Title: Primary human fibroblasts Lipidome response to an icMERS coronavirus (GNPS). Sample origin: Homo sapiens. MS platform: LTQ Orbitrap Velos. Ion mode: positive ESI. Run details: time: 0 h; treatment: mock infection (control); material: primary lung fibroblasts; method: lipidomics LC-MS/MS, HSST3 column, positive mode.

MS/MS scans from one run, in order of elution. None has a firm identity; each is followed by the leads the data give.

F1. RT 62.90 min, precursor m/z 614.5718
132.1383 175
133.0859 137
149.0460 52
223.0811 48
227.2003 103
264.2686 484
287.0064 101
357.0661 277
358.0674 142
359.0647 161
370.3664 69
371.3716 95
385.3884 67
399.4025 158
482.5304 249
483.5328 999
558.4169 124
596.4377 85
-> Ion formula probably C37H76NO5+. This scan alone may not settle the call.

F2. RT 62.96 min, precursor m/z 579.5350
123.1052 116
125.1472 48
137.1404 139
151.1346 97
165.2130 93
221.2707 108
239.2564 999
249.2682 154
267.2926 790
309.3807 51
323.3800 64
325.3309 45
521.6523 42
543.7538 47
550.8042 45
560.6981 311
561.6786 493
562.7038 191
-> Ion formula C37H71O4+; adduct and structure open. This scan alone may not settle the call.

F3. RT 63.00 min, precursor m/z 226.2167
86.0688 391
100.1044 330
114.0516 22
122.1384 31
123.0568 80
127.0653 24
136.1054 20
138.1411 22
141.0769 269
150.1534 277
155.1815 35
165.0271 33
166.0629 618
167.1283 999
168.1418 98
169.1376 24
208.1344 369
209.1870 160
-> Ion formula probably C14H28NO+. This scan alone may not settle the call. Some main peaks are unassigned, so the spectrum may be mixed.

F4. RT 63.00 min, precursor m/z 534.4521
95.0856 419 C7H11+
97.1012 435 C7H13+
109.1012 382 C8H13+
111.1169 298 C8H15+
113.0598 161 C6H9O2+
123.1168 517 C9H15+
125.1320 127 C9H17+
135.1174 128 C10H15+
137.1323 184 C10H17+
151.1476 130 C11H19+
155.1066 133 C9H15O2+
268.3000 999 C18H38N+
270.3156 154 C18H40N+
284.2947 659 C18H38NO+
296.3312 119 C20H42N+
338.3772 119 C23H48N+ (loss of C10H12O4)
506.5266 120
516.5111 317
-> Ion formula probably C33H60NO4+.

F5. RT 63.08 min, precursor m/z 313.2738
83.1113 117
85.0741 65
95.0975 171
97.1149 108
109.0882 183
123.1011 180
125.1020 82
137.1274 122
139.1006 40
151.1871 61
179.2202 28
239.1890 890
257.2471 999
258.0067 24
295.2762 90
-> Ion formula C19H37O3+; adduct and structure open. This scan alone may not settle the call.

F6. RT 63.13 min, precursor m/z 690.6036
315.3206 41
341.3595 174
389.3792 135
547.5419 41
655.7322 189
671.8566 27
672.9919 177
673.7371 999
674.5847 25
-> Ion formula C43H80NO5+; adduct and structure open. This scan alone may not settle the call. Some main peaks are unassigned, so the spectrum may be mixed.

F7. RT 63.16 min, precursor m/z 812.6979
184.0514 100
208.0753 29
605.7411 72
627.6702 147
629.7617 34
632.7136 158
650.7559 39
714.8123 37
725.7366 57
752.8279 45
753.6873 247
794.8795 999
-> Ion formula probably C48H94NO8+. This scan alone may not settle the call. Some main peaks are unassigned, so the spectrum may be mixed.

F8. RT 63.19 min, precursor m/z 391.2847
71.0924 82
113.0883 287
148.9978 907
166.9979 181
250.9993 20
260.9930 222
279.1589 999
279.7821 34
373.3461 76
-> Ion formula probably C24H39O4+. This scan alone may not settle the call. Some main peaks are unassigned, so the spectrum may be mixed.

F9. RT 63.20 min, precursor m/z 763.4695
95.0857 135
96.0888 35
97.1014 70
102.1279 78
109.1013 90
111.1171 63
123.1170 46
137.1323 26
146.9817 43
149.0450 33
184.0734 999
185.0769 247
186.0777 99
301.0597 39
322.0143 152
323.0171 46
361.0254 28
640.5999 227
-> Small ions: 111.1171 C8H15+, 109.1013 C8H13+, 102.1279 C6H16N+, 97.1014 C7H13+, 95.0857 C7H11+.

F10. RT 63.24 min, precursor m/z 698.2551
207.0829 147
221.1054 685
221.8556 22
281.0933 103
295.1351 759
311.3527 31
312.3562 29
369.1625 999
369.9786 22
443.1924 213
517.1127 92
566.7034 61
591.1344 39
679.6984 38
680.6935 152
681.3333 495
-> Likely siloxane background ion. This scan alone may not settle the call.

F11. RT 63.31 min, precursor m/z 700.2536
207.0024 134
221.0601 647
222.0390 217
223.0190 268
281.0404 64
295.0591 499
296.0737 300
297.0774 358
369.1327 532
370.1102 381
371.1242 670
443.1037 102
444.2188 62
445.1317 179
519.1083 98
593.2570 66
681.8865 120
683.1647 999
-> Likely siloxane background ion. This scan alone may not settle the call.

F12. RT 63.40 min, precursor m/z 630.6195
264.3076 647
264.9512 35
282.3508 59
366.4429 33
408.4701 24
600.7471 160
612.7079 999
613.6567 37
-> Likely inorganic or metal-containing ion.

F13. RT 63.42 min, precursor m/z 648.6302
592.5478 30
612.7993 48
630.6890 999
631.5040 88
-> Ion formula C42H82NO3+; adduct and structure open. This scan alone may not settle the call. Some main peaks are unassigned, so the spectrum may be mixed.

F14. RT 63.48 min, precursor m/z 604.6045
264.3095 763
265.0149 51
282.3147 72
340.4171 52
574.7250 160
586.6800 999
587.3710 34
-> Ion formula C40H78NO2+; adduct and structure open. This scan alone may not settle the call. Some main peaks are unassigned, so the spectrum may be mixed.

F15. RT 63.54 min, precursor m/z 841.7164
184.0159 999 C7H7NO3P+
184.8678 28
655.5869 21
656.6678 87 C45H86NO+ (loss of C4H12NO5P)
700.6655 47
781.7930 64
782.6837 140 C47H93NO5P+ (loss of C2H5NO)
783.7064 27
794.7195 22
823.8010 468
-> Lipid SM 44:2;O2 (C49H97N2O6P, [M+H]+); chains and positions are not fixed. This scan alone may not settle the call.

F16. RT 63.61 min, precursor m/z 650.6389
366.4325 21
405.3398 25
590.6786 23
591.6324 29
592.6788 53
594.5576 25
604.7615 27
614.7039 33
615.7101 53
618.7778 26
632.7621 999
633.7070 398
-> Likely inorganic or metal-containing ion. This scan alone may not settle the call.

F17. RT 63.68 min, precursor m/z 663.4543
439.2036 130 C26H32O4P+
495.2657 999 C30H40O4P+ (loss of C12H24)
551.3288 754 C34H48O4P+ (loss of C8H16)
607.3913 238 C38H56O4P+ (loss of C4H8)
663.4536 33 C42H64O4P+ precursor
-> [M+H]+ of C42H63O4P; probably Tris(2,4-di-tert-butylphenyl)phosphate, CC(C)(C)c1ccc(OP(=O)(Oc2ccc(C(C)(C)C)cc2C(C)(C)C)Oc2ccc(C(C)(C)C)cc2C(C)(C)C)c(C(C)(C)C)c1 or a near isomer. Likely class: Organic phosphoric acids and derivatives.
Ranked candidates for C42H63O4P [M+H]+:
- Tris(2,4-di-tert-butylphenyl)phosphate, CC(C)(C)c1ccc(OP(=O)(Oc2ccc(C(C)(C)C)cc2C(C)(C)C)Oc2ccc(C(C)(C)C)cc2C(C)(C)C)c(C(C)(C)C)c1: 0.40
- tris(3,5-ditert-butylphenyl) phosphate, CC(C)(C)c1cc(OP(=O)(Oc2cc(C(C)(C)C)cc(C(C)(C)C)c2)Oc2cc(C(C)(C)C)cc(C(C)(C)C)c2)cc(C(C)(C)C)c1: 0.04
- something else: 0.56

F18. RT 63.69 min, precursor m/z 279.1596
109.1011 27
149.0234 999 C8H5O3+ (loss of C8H18O)
-> Tentatively Dibutyl phthalate, CCCCOC(=O)c1ccccc1C(=O)OCCCC or a related isomer (C16H22O4, [M+H]+). Likely class: Benzene and substituted derivatives.
Ranked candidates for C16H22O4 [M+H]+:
- Dibutyl phthalate, CCCCOC(=O)c1ccccc1C(=O)OCCCC: 0.52
- Diisobutyl phthalate, CC(C)COC(=O)c1ccccc1C(=O)OCC(C)C: 0.07
- MEHP, CCCCC(CC)COC(=O)c1ccccc1C(=O)O: 0.05
- something else: 0.36

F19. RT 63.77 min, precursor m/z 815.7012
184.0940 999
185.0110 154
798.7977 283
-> Ion formula probably C47H96N2O6P+.

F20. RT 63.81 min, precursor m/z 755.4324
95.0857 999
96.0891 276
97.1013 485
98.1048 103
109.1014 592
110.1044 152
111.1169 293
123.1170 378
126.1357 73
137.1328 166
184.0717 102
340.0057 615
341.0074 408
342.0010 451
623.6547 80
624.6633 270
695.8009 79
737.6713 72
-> Small ions: 137.1328 C10H17+, 123.1170 C9H15+, 111.1169 C8H15+, 109.1014 C8H13+, 97.1013 C7H13+, 95.0857 C7H11+.

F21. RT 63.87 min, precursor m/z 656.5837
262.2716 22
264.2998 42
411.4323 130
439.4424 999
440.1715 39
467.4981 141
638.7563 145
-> Ion formula C39H78NO6+; adduct and structure open. This scan alone may not settle the call.

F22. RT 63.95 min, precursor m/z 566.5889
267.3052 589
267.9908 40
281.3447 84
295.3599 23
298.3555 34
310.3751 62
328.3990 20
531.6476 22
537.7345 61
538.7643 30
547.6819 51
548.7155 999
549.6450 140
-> Ion formula C37H76NO2+; adduct and structure open. This scan alone may not settle the call.

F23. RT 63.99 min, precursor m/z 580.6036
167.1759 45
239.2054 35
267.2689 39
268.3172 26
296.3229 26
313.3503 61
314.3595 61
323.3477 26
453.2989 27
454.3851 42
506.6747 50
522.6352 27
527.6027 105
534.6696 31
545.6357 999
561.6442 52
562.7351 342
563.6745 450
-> Ion formula probably C38H78NO2+. This scan alone may not settle the call.

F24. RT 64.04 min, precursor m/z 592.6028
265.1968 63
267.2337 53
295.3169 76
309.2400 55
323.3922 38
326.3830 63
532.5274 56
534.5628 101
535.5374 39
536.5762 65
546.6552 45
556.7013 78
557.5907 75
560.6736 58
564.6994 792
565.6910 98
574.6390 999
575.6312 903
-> Ion formula C39H78NO2+; adduct and structure open. This scan alone may not settle the call.

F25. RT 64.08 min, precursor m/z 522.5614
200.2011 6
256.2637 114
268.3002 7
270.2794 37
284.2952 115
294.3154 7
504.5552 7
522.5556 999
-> Formula candidates: C35H72NO+ (93% of fragment height). If right, neutral C35H71NO, [M+H]+. Under C35H72NO+: fragments: 294.3154 C20H40N+, 284.2952 C18H38NO+, 270.2794 C17H36NO+, 268.3002 C18H38N+, 256.2637 C16H34NO+, 200.2011 C12H26NO+.
